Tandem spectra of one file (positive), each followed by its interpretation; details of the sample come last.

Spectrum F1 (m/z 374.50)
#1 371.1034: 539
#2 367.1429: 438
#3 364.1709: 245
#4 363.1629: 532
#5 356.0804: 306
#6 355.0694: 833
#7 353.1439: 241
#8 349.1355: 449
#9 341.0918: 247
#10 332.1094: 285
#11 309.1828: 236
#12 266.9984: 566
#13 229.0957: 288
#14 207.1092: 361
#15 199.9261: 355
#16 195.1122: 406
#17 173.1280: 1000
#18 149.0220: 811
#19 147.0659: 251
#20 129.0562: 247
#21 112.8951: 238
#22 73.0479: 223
Likely siloxane background ion. A better scan would help confirm this. Retention time: 368 s.

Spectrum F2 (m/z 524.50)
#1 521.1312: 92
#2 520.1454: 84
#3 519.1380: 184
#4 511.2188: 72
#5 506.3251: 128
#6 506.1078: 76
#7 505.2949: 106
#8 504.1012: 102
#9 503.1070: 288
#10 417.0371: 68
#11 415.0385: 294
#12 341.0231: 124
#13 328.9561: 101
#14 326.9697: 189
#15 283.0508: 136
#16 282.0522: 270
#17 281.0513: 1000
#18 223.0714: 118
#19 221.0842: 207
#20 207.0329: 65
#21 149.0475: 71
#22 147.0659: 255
Likely siloxane background ion. Retention time: 365 s.

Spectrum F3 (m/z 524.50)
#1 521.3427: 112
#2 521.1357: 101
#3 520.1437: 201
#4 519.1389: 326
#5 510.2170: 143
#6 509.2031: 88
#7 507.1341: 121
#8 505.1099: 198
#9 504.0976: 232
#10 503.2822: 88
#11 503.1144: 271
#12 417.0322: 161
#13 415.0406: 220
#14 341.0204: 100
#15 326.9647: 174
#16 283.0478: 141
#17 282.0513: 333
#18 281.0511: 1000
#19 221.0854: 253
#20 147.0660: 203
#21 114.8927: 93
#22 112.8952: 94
Likely siloxane background ion. Retention time: 367 s.

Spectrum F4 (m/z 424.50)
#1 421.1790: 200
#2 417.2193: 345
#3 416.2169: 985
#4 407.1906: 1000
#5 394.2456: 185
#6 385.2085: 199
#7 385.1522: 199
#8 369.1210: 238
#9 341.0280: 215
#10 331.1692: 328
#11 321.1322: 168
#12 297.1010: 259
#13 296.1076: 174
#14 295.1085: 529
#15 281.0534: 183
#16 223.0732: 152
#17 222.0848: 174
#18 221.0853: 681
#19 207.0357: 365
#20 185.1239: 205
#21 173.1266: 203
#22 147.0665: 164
Likely siloxane background ion. A better scan would help confirm this. Retention time: 366 s.

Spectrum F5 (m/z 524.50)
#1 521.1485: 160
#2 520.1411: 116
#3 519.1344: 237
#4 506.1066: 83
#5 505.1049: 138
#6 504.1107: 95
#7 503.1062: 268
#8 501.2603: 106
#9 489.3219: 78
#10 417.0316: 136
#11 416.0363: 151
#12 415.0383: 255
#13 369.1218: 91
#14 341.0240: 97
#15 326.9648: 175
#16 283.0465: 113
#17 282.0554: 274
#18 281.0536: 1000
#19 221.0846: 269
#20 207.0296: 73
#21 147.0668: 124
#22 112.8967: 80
Likely siloxane background ion. Retention time: 368 s.

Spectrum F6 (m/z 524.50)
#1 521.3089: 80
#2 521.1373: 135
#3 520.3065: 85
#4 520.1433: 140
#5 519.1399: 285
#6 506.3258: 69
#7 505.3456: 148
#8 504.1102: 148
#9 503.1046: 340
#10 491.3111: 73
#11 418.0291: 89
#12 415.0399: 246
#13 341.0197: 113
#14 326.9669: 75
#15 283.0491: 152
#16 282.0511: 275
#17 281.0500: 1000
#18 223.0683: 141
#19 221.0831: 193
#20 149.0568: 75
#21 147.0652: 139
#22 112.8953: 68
Likely siloxane background ion. Retention time: 365 s.

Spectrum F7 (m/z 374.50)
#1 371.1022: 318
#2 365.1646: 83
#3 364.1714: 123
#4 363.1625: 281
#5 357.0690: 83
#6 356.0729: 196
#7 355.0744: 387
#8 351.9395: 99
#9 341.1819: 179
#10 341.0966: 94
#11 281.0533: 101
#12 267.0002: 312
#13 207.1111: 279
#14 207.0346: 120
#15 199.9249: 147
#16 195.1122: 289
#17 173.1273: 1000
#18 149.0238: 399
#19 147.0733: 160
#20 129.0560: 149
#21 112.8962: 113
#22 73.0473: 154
Likely siloxane background ion. A better scan would help confirm this. Retention time: 363 s.

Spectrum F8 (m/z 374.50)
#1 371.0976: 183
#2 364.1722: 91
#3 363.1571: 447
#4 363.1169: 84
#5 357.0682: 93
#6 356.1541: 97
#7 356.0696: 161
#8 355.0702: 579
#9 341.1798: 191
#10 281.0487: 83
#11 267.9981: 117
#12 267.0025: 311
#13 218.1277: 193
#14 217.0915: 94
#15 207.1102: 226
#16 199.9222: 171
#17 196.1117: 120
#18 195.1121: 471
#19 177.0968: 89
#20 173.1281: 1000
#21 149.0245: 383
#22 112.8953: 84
Likely siloxane background ion. A better scan would help confirm this. Retention time: 362 s.

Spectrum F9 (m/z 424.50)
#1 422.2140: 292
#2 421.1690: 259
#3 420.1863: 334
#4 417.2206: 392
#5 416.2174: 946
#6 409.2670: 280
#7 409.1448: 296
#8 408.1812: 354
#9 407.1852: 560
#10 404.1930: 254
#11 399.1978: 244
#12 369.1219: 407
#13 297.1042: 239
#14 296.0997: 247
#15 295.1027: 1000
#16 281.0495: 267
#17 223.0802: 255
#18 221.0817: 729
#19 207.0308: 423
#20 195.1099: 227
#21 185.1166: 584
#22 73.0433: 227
Likely siloxane background ion. A better scan would help confirm this. Retention time: 365 s.

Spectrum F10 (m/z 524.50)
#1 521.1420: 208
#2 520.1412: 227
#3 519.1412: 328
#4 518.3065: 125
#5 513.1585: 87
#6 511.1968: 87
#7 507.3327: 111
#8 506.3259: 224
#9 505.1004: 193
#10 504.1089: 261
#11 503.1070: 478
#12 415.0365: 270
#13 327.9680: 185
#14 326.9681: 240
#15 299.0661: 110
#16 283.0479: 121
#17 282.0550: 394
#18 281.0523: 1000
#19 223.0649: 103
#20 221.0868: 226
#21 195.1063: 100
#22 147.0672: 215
Likely siloxane background ion. Retention time: 364 s.

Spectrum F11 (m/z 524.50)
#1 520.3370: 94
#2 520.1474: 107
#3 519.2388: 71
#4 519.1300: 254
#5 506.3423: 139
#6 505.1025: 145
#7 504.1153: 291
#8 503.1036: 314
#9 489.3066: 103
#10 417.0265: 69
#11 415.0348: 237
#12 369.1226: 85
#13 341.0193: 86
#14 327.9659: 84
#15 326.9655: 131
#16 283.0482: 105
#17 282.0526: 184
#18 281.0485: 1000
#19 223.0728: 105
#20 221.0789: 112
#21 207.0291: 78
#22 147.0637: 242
Likely siloxane background ion. Retention time: 363 s.

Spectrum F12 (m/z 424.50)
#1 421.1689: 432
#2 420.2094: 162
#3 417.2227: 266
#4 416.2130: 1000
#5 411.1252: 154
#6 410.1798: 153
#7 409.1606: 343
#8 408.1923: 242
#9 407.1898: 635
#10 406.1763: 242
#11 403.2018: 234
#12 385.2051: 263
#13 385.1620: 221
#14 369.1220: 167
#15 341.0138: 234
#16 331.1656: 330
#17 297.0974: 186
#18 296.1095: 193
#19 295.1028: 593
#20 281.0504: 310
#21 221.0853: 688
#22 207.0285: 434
Likely siloxane background ion. A better scan would help confirm this. Retention time: 368 s.

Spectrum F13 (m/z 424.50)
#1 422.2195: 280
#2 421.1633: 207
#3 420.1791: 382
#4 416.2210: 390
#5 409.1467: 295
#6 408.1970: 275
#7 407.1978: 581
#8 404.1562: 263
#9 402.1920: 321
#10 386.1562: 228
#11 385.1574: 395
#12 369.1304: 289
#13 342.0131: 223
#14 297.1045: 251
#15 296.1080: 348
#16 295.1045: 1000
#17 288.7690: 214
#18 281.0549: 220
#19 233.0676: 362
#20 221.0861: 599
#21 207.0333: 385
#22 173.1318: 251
Likely siloxane background ion. A better scan would help confirm this. Retention time: 362 s.

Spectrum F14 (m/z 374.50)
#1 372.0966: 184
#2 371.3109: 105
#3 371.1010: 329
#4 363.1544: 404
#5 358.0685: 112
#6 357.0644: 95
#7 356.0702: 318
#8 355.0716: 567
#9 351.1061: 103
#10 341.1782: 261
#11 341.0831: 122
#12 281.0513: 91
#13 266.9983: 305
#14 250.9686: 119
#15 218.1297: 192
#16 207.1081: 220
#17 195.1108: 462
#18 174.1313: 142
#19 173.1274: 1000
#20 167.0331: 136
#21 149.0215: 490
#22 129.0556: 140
Likely siloxane background ion. A better scan would help confirm this. Retention time: 363 s.

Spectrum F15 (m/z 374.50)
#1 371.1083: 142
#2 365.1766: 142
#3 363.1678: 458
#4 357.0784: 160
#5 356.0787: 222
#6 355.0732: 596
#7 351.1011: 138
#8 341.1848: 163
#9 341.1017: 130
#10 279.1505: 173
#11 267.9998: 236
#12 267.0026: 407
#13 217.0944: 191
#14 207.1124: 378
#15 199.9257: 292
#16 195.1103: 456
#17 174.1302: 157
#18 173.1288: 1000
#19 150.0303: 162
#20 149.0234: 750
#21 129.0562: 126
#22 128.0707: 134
Likely siloxane background ion. A better scan would help confirm this. Retention time: 364 s.

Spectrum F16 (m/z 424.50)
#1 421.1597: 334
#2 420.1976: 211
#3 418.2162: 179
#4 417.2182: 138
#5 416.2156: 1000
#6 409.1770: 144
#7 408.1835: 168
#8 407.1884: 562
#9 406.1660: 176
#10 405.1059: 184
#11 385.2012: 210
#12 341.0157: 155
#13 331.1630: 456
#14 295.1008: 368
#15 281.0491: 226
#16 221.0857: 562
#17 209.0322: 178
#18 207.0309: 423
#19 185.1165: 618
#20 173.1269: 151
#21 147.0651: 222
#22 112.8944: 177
Likely siloxane background ion. A better scan would help confirm this. Retention time: 369 s.

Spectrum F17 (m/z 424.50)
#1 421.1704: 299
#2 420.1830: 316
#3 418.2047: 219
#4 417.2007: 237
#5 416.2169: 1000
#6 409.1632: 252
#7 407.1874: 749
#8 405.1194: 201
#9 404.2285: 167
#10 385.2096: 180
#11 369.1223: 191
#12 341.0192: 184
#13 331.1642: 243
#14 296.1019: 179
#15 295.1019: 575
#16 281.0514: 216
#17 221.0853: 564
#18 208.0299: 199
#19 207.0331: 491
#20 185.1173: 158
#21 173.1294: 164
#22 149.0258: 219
Likely siloxane background ion. A better scan would help confirm this. Retention time: 367 s.

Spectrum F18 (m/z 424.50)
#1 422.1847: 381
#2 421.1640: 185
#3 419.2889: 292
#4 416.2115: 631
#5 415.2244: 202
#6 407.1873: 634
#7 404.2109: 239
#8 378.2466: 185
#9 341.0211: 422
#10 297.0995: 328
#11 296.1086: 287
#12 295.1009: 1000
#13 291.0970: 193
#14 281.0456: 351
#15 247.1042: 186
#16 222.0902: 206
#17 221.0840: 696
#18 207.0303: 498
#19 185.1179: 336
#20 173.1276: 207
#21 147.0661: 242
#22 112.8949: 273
Likely siloxane background ion. A better scan would help confirm this. Retention time: 365 s.

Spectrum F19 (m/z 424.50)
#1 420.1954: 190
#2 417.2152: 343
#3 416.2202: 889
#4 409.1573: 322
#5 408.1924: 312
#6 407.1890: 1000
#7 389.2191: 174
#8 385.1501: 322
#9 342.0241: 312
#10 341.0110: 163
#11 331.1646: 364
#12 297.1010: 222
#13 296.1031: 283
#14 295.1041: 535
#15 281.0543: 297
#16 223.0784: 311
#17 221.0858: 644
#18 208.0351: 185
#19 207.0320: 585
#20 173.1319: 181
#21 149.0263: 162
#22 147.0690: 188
Likely siloxane background ion. A better scan would help confirm this. Retention time: 367 s.

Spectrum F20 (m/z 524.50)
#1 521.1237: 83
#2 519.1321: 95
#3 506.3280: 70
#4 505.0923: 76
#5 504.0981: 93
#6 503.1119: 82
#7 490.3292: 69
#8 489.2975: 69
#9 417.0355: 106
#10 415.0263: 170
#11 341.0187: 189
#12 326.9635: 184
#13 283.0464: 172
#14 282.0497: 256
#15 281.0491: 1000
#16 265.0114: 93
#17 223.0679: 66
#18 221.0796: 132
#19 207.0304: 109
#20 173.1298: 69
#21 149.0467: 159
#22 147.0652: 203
Likely siloxane background ion. Retention time: 366 s.

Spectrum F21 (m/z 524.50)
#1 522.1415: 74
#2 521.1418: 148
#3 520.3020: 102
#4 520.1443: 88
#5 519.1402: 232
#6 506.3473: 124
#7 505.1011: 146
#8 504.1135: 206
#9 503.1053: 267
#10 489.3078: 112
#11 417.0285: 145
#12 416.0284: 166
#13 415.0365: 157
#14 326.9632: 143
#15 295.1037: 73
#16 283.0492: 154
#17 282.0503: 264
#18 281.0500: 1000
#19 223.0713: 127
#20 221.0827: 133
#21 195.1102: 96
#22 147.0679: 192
Likely siloxane background ion. Retention time: 362 s.

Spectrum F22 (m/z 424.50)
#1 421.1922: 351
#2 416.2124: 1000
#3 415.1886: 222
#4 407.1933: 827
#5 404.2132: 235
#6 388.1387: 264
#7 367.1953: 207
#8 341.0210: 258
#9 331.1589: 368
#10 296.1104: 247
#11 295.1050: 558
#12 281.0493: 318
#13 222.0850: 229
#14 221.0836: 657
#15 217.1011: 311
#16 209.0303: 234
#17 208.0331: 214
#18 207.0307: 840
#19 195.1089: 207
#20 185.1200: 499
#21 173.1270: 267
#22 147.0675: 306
Likely siloxane background ion. A better scan would help confirm this. Retention time: 364 s.

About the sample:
Organism: Homo sapiens
MS platform: TripleTOF 5600+
Study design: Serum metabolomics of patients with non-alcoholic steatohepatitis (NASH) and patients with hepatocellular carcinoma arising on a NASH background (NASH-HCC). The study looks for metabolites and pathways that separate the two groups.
Sample metadata: method: SWATH positive mode; clinical group: NASH without carcinoma; material: serum
Data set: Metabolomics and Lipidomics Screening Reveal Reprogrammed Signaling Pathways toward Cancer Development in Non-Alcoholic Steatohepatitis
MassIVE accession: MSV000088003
